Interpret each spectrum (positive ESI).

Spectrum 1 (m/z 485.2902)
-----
85.0652 : 0.05 C5H9O+
91.0555 : 0.11
127.0748 : 0.11 C7H11O2+
133.1008 : 1.00 C10H13+
134.1029 : 0.09
149.0960 : 0.20 C10H13O+
171.1013 : 0.07 C9H15O3+
265.0788 : 0.18
-----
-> Likely CCCc1ccc(C2OC(C(O)CO)C3OC(c4ccc(CCC)cc4)OC(CCC)C3O2)cc1 (C29H40O6, [M+H]+). Confidence 0.73. tR 7.7 min.
Chance of each structure for C29H40O6 [M+H]+: CCCc1ccc(C2OC(C(O)CO)C3OC(c4ccc(CCC)cc4)OC(CCC)C3O2)cc1 73% | something else 27%

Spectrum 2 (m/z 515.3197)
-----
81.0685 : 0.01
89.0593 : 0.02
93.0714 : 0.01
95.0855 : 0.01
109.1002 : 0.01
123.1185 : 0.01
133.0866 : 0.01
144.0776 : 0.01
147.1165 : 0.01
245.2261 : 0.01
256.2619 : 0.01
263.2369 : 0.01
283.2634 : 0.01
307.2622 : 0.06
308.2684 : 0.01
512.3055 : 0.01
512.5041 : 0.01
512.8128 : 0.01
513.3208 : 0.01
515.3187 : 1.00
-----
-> Fragments with one fitting formula: 147.1165 C11H15+, 95.0855 C7H11+, 89.0593 C4H9O2+. Possible markers: 89.0593 (polyethylene glycol unit). tR 7.9 min.

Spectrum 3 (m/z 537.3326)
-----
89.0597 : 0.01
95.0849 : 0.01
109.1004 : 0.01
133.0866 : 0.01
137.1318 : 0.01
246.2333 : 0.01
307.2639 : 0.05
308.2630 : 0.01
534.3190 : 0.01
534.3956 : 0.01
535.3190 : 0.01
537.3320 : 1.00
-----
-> Ranked ion formulas (unconfirmed): C30H50O6P+ (score 0.10, explains 75%). Fragments with one fitting formula: 137.1318 C10H17+, 109.1004 C8H13+, 95.0849 C7H11+, 89.0597 C4H9O2+. Possible markers: 89.0597 (polyethylene glycol unit). tR 7.9 min.

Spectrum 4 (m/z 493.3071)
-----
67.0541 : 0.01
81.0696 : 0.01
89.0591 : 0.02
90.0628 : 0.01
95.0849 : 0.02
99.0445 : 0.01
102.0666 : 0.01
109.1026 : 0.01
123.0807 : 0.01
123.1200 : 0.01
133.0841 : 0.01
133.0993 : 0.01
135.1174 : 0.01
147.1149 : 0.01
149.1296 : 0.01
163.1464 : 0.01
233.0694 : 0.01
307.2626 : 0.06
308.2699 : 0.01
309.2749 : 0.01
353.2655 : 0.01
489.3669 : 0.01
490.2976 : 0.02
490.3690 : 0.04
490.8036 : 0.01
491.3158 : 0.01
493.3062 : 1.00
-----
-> Best ion formula, uncertain: C30H41N2O4+. This scan alone may not settle the call. tR 7.9 min.

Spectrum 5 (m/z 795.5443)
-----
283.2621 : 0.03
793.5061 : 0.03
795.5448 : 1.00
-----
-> Best ion formula, uncertain: C39H80NaO14+. This ion alone may not settle the call. tR 7.7 min.

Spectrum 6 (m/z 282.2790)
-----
69.0704 : 0.53 C5H9+
81.0699 : 0.48 C6H9+
83.0860 : 1.00 C6H11+
86.0603 : 0.29 C4H8NO+
93.0698 : 0.55 C7H9+
95.0853 : 0.74 C7H11+
97.0642 : 0.54 C6H9O+
97.1011 : 0.92 C7H13+
100.0755 : 0.60 C5H10NO+
107.0856 : 0.57 C8H11+
109.1012 : 0.42 C8H13+
111.0805 : 0.56 C7H11O+
111.1164 : 0.33 C8H15+
114.0913 : 0.43 C6H12NO+
121.1009 : 0.77 C9H13+
123.1157 : 0.18 C9H15+
125.0952 : 0.38 C8H13O+
128.1067 : 0.27 C7H14NO+
135.1162 : 0.91 C10H15+
139.1116 : 0.35 C9H15O+
142.1224 : 0.21 C8H16NO+
149.1320 : 0.53 C11H17+
163.1479 : 0.26
177.1643 : 0.17
240.2680 : 0.42 C16H34N+
247.2421 : 0.35 C18H31+
265.2530 : 0.19 C18H33O+
282.2796 : 0.54 precursor
-----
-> Tentatively the lipid FA 18:1 amide (C18H35NO, [M+H]+). Confidence 0.51. tR 8.0 min.

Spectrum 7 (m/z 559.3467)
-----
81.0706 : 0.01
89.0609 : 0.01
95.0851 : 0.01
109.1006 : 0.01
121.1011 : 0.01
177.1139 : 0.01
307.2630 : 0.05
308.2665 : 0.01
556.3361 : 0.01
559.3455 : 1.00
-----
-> Fragments with one fitting formula: 121.1011 C9H13+, 109.1006 C8H13+, 95.0851 C7H11+. tR 7.9 min.

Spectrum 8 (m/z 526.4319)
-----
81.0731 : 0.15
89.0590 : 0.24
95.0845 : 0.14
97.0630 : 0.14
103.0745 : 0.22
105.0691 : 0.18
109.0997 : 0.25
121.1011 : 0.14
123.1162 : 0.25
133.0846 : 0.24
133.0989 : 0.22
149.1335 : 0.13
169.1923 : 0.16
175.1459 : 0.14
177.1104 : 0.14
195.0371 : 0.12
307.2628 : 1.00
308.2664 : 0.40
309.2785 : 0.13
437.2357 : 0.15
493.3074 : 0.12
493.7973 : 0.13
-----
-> Best ion formula, uncertain: C27H60NO8+. This spectrum alone may not be enough to confirm it. tR 7.9 min.

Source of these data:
Source given for the study: Marine Sediment
MS platform: impact
Material: marine reef sediment
Method: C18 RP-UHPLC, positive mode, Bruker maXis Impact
Extract: 50% methanol
Title: SEED Sediment Samples Dec 2018
Keywords: Marine Sediment, Reef, Soil
Accession: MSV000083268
